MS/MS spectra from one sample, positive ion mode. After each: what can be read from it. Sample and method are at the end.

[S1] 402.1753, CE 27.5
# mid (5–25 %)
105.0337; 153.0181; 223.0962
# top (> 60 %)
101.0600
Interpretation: Ion C18H28NO9+, likely [M+NH4]+ of C18H24O9; structure open. (p = 0.80).
Assigned peaks: m/z 101.0600 C5H9O2+; m/z 105.0337 C7H5O+; m/z 153.0181 C7H5O4+; m/z 223.0962 C12H15O4+ loss of C6H13NO5

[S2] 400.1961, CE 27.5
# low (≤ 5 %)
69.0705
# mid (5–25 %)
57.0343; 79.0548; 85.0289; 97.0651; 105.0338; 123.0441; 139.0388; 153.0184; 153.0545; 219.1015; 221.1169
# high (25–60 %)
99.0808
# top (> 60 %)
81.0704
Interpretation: Tentative composition C19H30NO8+. (p = 0.66).
Assigned peaks: m/z 57.0343 C3H5O+; m/z 69.0705 C5H9+; m/z 79.0548 C6H7+; m/z 81.0704 C6H9+; m/z 85.0289 C4H5O2+; m/z 97.0651 C6H9O+; m/z 99.0808 C6H11O+; m/z 105.0338 C7H5O+; m/z 123.0441 C7H7O2+; m/z 139.0388 C7H7O3+; m/z 153.0184 C7H5O4+; m/z 153.0545 C8H9O3+; m/z 219.1015 C13H15O3+ loss of C6H15NO5; m/z 221.1169 C13H17O3+ loss of C6H13NO5

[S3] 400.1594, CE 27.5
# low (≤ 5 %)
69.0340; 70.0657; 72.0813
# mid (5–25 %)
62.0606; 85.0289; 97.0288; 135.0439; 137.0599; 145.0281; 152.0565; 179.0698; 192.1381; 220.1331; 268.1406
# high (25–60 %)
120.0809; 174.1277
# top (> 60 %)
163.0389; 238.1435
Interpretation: Tentative composition C18H26NO9+. (p = 0.63).
Assigned peaks: m/z 69.0340 C4H5O+; m/z 85.0289 C4H5O2+; m/z 97.0288 C5H5O2+; m/z 135.0439 C8H7O2+; m/z 137.0599 C8H9O2+; m/z 145.0281 C9H5O2+; m/z 152.0565 C4H10NO5+; m/z 163.0389 C9H7O3+; m/z 174.1277 C12H16N+; m/z 179.0698 C10H11O3+; m/z 192.1381 C12H18NO+; m/z 220.1331 C13H18NO2+ loss of C5H8O7; m/z 238.1435 C13H20NO3+ loss of C5H6O6

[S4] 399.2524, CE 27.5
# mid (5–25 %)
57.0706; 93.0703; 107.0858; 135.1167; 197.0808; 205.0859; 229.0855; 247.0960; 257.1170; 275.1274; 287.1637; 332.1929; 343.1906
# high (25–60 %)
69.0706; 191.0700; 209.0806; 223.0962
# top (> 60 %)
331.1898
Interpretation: Tentative composition C25H35O4+. (p = 0.82).
Assigned peaks: m/z 57.0706 C4H9+; m/z 69.0706 C5H9+; m/z 93.0703 C7H9+; m/z 107.0858 C8H11+; m/z 135.1167 C10H15+; m/z 191.0700 C11H11O3+; m/z 197.0808 C10H13O4+; m/z 205.0859 C12H13O3+ loss of C13H22O; m/z 209.0806 C11H13O4+ loss of C14H22; m/z 223.0962 C12H15O4+ loss of C13H20; m/z 229.0855 C14H13O3+ loss of C11H22O; m/z 247.0960 C14H15O4+ loss of C11H20; m/z 257.1170 C16H17O3+ loss of C9H18O; m/z 275.1274 C16H19O4+ loss of C9H16; m/z 287.1637 C18H23O3+ loss of C7H12O; m/z 331.1898 C20H27O4+ loss of C5H8; m/z 343.1906 C21H27O4+ loss of C4H8

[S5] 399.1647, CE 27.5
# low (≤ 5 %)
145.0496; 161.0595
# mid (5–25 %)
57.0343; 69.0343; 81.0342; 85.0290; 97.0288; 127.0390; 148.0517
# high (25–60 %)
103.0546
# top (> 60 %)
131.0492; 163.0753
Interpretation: Tentatively COc1cc(C=CCO)ccc1OC(CO)COC1OC(CO)C(O)C(O)C1O or a related isomer (C19H28O10, [M+H-H2O]+). (p = 0.50).
Assigned peaks: m/z 57.0343 C3H5O+; m/z 69.0343 C4H5O+; m/z 81.0342 C5H5O+; m/z 85.0290 C4H5O2+; m/z 97.0288 C5H5O2+; m/z 103.0546 C8H7+; m/z 127.0390 C6H7O3+; m/z 131.0492 C9H7O+; m/z 145.0496 C6H9O4+; m/z 148.0517 C9H8O2+•; m/z 161.0595 C10H9O2+; m/z 163.0753 C10H11O2+
Ranked candidates for C19H28O10 [M+H-H2O]+: COc1cc(C=CCO)ccc1OC(CO)COC1OC(CO)C(O)C(O)C1O: 0.14; COc1cc(C=CCOC(CO)COC2OC(CO)C(O)C(O)C2O)ccc1O: 0.04; something else: 0.82

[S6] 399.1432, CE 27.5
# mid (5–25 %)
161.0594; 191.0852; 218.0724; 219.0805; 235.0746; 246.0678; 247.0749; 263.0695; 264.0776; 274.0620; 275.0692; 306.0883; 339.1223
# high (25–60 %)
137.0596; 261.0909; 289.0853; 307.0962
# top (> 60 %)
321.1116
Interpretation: Tentatively COc1cc(C2Oc3c(OC)cc(C=CC=O)cc3C2COC(C)=O)ccc1O or a related isomer (C22H22O7, [M+H]+). (p = 0.52).
Assigned peaks: m/z 137.0596 C8H9O2+; m/z 161.0594 C10H9O2+; m/z 191.0852 C15H11+; m/z 218.0724 C16H10O+•; m/z 219.0805 C16H11O+ loss of C6H12O6; m/z 235.0746 C16H11O2+ loss of C6H12O5; m/z 246.0678 C17H10O2+•; m/z 247.0749 C17H11O2+ loss of C5H12O5; m/z 261.0909 C18H13O2+ loss of C4H10O5; m/z 263.0695 C17H11O3+ loss of C5H12O4; m/z 264.0776 C17H12O3+•; m/z 289.0853 C19H13O3+ loss of C3H10O4; m/z 306.0883 C19H14O4+•; m/z 307.0962 C19H15O4+ loss of C3H8O3; m/z 321.1116 C20H17O4+ loss of C2H6O3; m/z 339.1223 C20H19O5+ loss of C2H4O2
Ranked candidates for C22H22O7 [M+H]+: COc1cc(C2Oc3c(OC)cc(C=CC=O)cc3C2COC(C)=O)ccc1O: 0.38; something else: 0.62

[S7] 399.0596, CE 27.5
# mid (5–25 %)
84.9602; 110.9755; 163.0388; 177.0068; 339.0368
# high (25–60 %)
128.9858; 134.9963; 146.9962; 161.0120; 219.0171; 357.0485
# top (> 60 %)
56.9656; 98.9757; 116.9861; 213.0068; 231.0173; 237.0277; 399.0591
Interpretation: Reads as calcium adduct ion (CaC15H19O10+). (p = 0.56).

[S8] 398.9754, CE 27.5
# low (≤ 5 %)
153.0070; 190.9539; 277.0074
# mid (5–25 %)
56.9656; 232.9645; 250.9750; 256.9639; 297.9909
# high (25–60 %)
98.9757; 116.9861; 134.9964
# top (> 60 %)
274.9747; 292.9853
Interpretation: Reads as inorganic or metal-containing ion. (p = 0.80).

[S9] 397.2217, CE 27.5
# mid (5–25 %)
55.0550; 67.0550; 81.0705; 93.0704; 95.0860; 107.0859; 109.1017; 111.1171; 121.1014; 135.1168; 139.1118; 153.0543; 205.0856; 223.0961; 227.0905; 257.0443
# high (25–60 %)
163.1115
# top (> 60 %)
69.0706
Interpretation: Ion C21H33O7+, likely [M+H]+ of C21H32O7; structure open. (p = 0.84).
Assigned peaks: m/z 55.0550 C4H7+; m/z 67.0550 C5H7+; m/z 69.0706 C5H9+; m/z 81.0705 C6H9+; m/z 93.0704 C7H9+; m/z 95.0860 C7H11+; m/z 107.0859 C8H11+; m/z 109.1017 C8H13+; m/z 111.1171 C8H15+; m/z 121.1014 C9H13+; m/z 135.1168 C10H15+; m/z 139.1118 C9H15O+; m/z 153.0543 C8H9O3+; m/z 163.1115 C11H15O+; m/z 205.0856 C12H13O3+ loss of C9H20O4; m/z 223.0961 C12H15O4+ loss of C9H18O3

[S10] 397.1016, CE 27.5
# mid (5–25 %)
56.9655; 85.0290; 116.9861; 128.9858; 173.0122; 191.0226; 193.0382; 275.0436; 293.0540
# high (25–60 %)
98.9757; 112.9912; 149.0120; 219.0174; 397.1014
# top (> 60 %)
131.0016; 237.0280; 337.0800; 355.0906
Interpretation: Reads as calcium adduct ion (CaC13H25O11+). (p = 0.87).

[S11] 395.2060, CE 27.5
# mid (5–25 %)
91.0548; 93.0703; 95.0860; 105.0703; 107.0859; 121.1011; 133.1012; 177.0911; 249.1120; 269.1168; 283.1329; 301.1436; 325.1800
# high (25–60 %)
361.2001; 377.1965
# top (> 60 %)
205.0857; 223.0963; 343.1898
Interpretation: Ion C21H31O7+, likely [M+H]+ of C21H30O7; structure open. (p = 0.81).
Assigned peaks: m/z 91.0548 C7H7+; m/z 93.0703 C7H9+; m/z 95.0860 C7H11+; m/z 105.0703 C8H9+; m/z 107.0859 C8H11+; m/z 121.1011 C9H13+; m/z 133.1012 C10H13+; m/z 177.0911 C11H13O2+; m/z 205.0857 C12H13O3+ loss of C9H18O4; m/z 223.0963 C12H15O4+ loss of C9H16O3; m/z 249.1120 C14H17O4+ loss of C7H14O3; m/z 283.1329 C18H19O3+ loss of C3H12O4; m/z 301.1436 C18H21O4+ loss of C3H10O3; m/z 377.1965 C21H29O6+ loss of H2O

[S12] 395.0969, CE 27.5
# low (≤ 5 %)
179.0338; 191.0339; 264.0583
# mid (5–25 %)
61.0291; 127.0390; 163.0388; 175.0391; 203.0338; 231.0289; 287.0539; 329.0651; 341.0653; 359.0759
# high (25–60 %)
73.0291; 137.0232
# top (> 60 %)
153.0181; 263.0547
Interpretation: Tentatively O=C(c1cc(O)cc(O)c1)c1c(O)cc(O)cc1OC1OCC(O)C(O)C1O or a related isomer (C18H18O10, [M+H]+). (p = 0.52).
Assigned peaks: m/z 61.0291 C2H5O2+; m/z 73.0291 C3H5O2+; m/z 127.0390 C6H7O3+; m/z 137.0232 C7H5O3+; m/z 153.0181 C7H5O4+; m/z 163.0388 C9H7O3+; m/z 175.0391 C10H7O3+; m/z 179.0338 C9H7O4+; m/z 191.0339 C10H7O4+; m/z 203.0338 C11H7O4+ loss of C7H12O6; m/z 231.0289 C12H7O5+ loss of C6H12O5; m/z 263.0547 C13H11O6+ loss of C5H8O4; m/z 329.0651 C17H13O7+ loss of CH6O3; m/z 341.0653 C18H13O7+ loss of 3 H2O; m/z 359.0759 C18H15O8+ loss of 2 H2O
Ranked candidates for C18H18O10 [M+H]+: O=C(c1cc(O)cc(O)c1)c1c(O)cc(O)cc1OC1OCC(O)C(O)C1O: 0.22; something else: 0.78

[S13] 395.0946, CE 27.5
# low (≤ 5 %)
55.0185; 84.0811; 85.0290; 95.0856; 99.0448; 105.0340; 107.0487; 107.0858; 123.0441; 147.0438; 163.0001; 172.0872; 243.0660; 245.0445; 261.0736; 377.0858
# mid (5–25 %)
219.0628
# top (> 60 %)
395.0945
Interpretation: Likely O=C(OCC(O)COC1OC(C(=O)O)C(O)C(O)C1O)c1ccccc1 or a close isomer (C16H20O10, [M+Na]+). Likely class: Organooxygen compounds. (p = 0.74).
Assigned peaks: m/z 55.0185 C3H3O+; m/z 85.0290 C4H5O2+; m/z 95.0856 C7H11+; m/z 99.0448 C5H7O2+; m/z 105.0340 C7H5O+; m/z 107.0487 C7H7O+; m/z 107.0858 C8H11+; m/z 123.0441 C7H7O2+; m/z 147.0438 C9H7O2+; m/z 163.0001 C6H4NaO4+; m/z 219.0628 C10H12NaO4+ loss of C6H8O6; m/z 243.0660 C14H11O4+ loss of C2H9NaO6; m/z 245.0445 C13H9O5+ loss of C3H11NaO5; m/z 261.0736 C12H14NaO5+ loss of C4H6O5; m/z 377.0858 C16H18NaO9+ loss of H2O; m/z 395.0945 C16H20NaO10+ (precursor)
Ranked candidates for C16H20O10 [M+Na]+: O=C(OCC(O)COC1OC(C(=O)O)C(O)C(O)C1O)c1ccccc1: 0.74; COc1cc(C2OC3C(OC2CO)OC(C(=O)O)C(O)C3O)ccc1O (in silico): 0.04; something else: 0.22

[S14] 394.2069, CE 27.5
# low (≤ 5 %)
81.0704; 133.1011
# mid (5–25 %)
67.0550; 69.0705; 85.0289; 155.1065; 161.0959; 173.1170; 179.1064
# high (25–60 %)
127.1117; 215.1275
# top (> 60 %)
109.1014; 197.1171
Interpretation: Tentative composition C17H32NO9+. (p = 0.65).
Assigned peaks: m/z 67.0550 C5H7+; m/z 69.0705 C5H9+; m/z 81.0704 C6H9+; m/z 85.0289 C4H5O2+; m/z 109.1014 C8H13+; m/z 127.1117 C8H15O+; m/z 133.1011 C10H13+; m/z 155.1065 C9H15O2+; m/z 161.0959 C11H13O+; m/z 173.1170 C9H17O3+; m/z 179.1064 C11H15O2+; m/z 197.1171 C11H17O3+ loss of C6H15NO6; m/z 215.1275 C11H19O4+ loss of C6H13NO5

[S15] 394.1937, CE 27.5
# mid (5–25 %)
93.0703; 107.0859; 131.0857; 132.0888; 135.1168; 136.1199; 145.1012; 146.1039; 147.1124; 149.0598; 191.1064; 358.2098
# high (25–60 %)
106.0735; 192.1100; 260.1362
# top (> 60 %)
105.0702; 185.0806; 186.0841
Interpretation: By mass alone: 147.1124 C6H15N2O2+, 145.1012 C11H13+, 135.1168 C10H15+, 131.0857 C10H11+, 107.0859 C8H11+, 105.0702 C8H9+, 93.0703 C7H9+.

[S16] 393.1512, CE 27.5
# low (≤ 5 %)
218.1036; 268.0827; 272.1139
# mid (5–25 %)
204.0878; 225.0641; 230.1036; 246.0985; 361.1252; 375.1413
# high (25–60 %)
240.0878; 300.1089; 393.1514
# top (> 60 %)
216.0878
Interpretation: Tentatively COC(=O)NC(C(=O)OC)C(O)Cc1c(C)nc2n(C)c3nc[nH]c3c(=O)n12 (C16H20N6O6, [M+H]+). Likely class: Carboxylic acids and derivatives. (p = 0.66).
Assigned peaks: m/z 218.1036 C10H12N5O+ loss of C6H9NO5; m/z 300.1089 C14H14N5O3+ loss of C2H7NO3; m/z 361.1252 C15H17N6O5+ loss of CH4O; m/z 375.1413 C16H19N6O5+ loss of H2O; m/z 393.1514 C16H21N6O6+ (precursor)
Ranked candidates for C16H20N6O6 [M+H]+: COC(=O)NC(C(=O)OC)C(O)Cc1c(C)nc2n(C)c3nc[nH]c3c(=O)n12: 0.66; COC(=O)NC(CC(O)c1c(C)nc2n(C)c3nc[nH]c3c(=O)n12)C(=O)OC (in silico): 0.03; something else: 0.31

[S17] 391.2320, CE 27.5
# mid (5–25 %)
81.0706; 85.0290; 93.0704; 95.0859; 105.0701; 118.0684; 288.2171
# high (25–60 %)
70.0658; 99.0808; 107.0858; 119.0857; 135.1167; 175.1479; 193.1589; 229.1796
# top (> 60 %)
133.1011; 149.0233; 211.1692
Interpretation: Neutral losses: C6H10O5 to 229.1796, C6H12O6 to 211.1692. By mass alone: 135.1167 C10H15+, 133.1011 C10H13+, 119.0857 C9H11+, 107.0858 C8H11+, 105.0701 C8H9+, 99.0808 C6H11O+, 95.0859 C7H11+, 93.0704 C7H9+, 85.0290 C4H5O2+, 81.0706 C6H9+, 70.0658 C4H8N+. Often a marker: 70.0658 (proline immonium); isomers are possible.

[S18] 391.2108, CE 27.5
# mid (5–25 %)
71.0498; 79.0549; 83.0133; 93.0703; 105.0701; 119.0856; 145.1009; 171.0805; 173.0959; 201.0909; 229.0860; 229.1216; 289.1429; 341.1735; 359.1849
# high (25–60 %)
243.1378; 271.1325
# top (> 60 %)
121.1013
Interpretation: Tentative composition C22H31O6+. (p = 0.86).
Assigned peaks: m/z 71.0498 C4H7O+; m/z 79.0549 C6H7+; m/z 83.0133 C4H3O2+; m/z 93.0703 C7H9+; m/z 105.0701 C8H9+; m/z 119.0856 C9H11+; m/z 121.1013 C9H13+; m/z 145.1009 C11H13+; m/z 171.0805 C12H11O+; m/z 173.0959 C12H13O+; m/z 201.0909 C13H13O2+ loss of C9H18O4; m/z 229.0860 C14H13O3+ loss of C8H18O3; m/z 229.1216 C15H17O2+ loss of C7H14O4; m/z 243.1378 C16H19O2+ loss of C6H12O4; m/z 271.1325 C17H19O3+ loss of C5H12O3; m/z 289.1429 C17H21O4+ loss of C5H10O2; m/z 359.1849 C21H27O5+ loss of CH4O

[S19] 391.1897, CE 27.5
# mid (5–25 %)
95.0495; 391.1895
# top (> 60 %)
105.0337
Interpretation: Ion C25H27O4+, likely [M+H]+ of C25H26O4; structure open. (p = 0.71).
Assigned peaks: m/z 95.0495 C6H7O+; m/z 105.0337 C7H5O+; m/z 391.1895 C25H27O4+ (precursor)
Ranked candidates for C25H26O4 [M+H]+: CC12CCC3c4c(cc(O)cc4OC(=O)c4ccccc4)CCC3C1CCC2=O: 0.12; something else: 0.88

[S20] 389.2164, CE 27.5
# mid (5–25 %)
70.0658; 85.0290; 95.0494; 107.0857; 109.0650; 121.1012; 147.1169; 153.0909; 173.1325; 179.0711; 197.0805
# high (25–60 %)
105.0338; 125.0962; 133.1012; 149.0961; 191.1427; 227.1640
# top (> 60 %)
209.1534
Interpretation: Neutral losses: C6H10O5 to 227.1640, C6H12O6 to 209.1534. By mass alone: 173.1325 C13H17+, 149.0961 C10H13O+, 147.1169 C11H15+, 133.1012 C10H13+, 125.0962 C8H13O+, 121.1012 C9H13+, 109.0650 C7H9O+, 107.0857 C8H11+, 95.0494 C6H7O+, 85.0290 C4H5O2+, 70.0658 C4H8N+.

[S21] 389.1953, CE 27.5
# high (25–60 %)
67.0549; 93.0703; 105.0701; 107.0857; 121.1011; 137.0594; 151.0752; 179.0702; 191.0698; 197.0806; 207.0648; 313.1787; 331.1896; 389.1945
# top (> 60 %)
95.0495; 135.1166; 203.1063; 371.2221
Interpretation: Ion C22H29O6+, likely [M+H]+ of C22H28O6; structure open. (p = 0.71).
Assigned peaks: m/z 67.0549 C5H7+; m/z 93.0703 C7H9+; m/z 95.0495 C6H7O+; m/z 105.0701 C8H9+; m/z 107.0857 C8H11+; m/z 121.1011 C9H13+; m/z 135.1166 C10H15+; m/z 137.0594 C8H9O2+; m/z 151.0752 C9H11O2+; m/z 179.0702 C10H11O3+; m/z 191.0698 C11H11O3+ loss of C11H18O3; m/z 197.0806 C10H13O4+ loss of C12H16O2; m/z 203.1063 C13H15O2+ loss of C9H14O4; m/z 207.0648 C11H11O4+ loss of C11H18O2; m/z 331.1896 C20H27O4+ loss of C2H2O2; m/z 389.1945 C22H29O6+ (precursor)

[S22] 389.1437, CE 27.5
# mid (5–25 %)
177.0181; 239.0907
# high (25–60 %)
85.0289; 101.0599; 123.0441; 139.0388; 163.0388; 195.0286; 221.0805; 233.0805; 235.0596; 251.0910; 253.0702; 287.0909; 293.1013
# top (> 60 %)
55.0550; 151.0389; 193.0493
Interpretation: By mass alone: 123.0441 C7H7O2+, 101.0599 C5H9O2+, 85.0289 C4H5O2+.

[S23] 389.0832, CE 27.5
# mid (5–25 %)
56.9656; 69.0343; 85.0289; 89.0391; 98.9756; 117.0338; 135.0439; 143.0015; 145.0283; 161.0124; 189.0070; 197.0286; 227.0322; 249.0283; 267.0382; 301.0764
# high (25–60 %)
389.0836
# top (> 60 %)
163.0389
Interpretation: Neutral losses: C6H10O5 to 227.0322. By mass alone: 89.0391 C7H5+, 85.0289 C4H5O2+.

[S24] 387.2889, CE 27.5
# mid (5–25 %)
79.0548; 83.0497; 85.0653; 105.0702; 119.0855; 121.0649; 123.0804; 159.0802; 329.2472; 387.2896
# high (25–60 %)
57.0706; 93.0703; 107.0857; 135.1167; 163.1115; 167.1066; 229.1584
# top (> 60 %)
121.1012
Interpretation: Ion C25H39O3+, likely [M+H]+ of C25H38O3; structure open. (p = 0.81).
Assigned peaks: m/z 57.0706 C4H9+; m/z 79.0548 C6H7+; m/z 83.0497 C5H7O+; m/z 85.0653 C5H9O+; m/z 93.0703 C7H9+; m/z 105.0702 C8H9+; m/z 107.0857 C8H11+; m/z 119.0855 C9H11+; m/z 121.0649 C8H9O+; m/z 121.1012 C9H13+; m/z 123.0804 C8H11O+; m/z 135.1167 C10H15+; m/z 159.0802 C11H11O+; m/z 163.1115 C11H15O+; m/z 167.1066 C10H15O2+; m/z 229.1584 C16H21O+ loss of C9H18O2; m/z 329.2472 C22H33O2+ loss of C3H6O; m/z 387.2896 C25H39O3+ (precursor)
Ranked candidates for C25H38O3 [M+H]+: CC(C)CC(CC1=CCC2CC1C2(C)C)C1C(=O)C(C)(C)C(=O)C(C)(C)C1=O: 0.33; CC(C)CC1C2=C(OC3(C)C=CC(C(C)C)CC13)C(C)(C)C(=O)C(C)(C)C2=O: 0.08; Idiadione, CC(=CCCC(C)CC(=O)CC(C)=CCCc1ccoc1)CC(=O)CC(C)C: 0.08; something else: 0.51

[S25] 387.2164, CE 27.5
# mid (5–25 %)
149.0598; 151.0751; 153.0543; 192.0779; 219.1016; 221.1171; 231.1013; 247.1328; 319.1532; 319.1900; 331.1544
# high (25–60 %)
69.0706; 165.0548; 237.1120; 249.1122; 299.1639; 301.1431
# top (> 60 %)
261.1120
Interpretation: Ion C23H31O5+, likely [M+H]+ of C23H30O5; structure open. (p = 0.84).
Assigned peaks: m/z 69.0706 C5H9+; m/z 149.0598 C9H9O2+; m/z 151.0751 C9H11O2+; m/z 153.0543 C8H9O3+; m/z 165.0548 C9H9O3+; m/z 192.0779 C11H12O3+•; m/z 219.1016 C13H15O3+ loss of C10H16O2; m/z 221.1171 C13H17O3+ loss of C10H14O2; m/z 231.1013 C14H15O3+ loss of C9H16O2; m/z 237.1120 C13H17O4+ loss of C10H14O; m/z 247.1328 C15H19O3+ loss of C8H12O2; m/z 249.1122 C14H17O4+ loss of C9H14O; m/z 261.1120 C15H17O4+ loss of C8H14O; m/z 299.1639 C19H23O3+ loss of C4H8O2; m/z 301.1431 C18H21O4+ loss of C5H10O; m/z 319.1532 C18H23O5+ loss of C5H8; m/z 319.1900 C19H27O4+ loss of C4H4O; m/z 331.1544 C19H23O5+ loss of C4H8
Ranked candidates for C23H30O5 [M+H]+: CC(C)=CCC1(C)C(=O)C(C(=O)C(C)C)=C(O)C2=C1OC(C)(CCC=O)C=C2 (in silico): 0.07; CC(C)=CCC1(CC=C(C)C)C(=O)C(C(=O)C(C)C)=C(O)C2=C1OC(C)C2=O: 0.04; something else: 0.89

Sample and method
Source given for the study: Hypericum longistylum
Acquired on: Q Exactive
Project: Reference metabolome of Hypericum longistylum, several tissues, redundant spectra removed
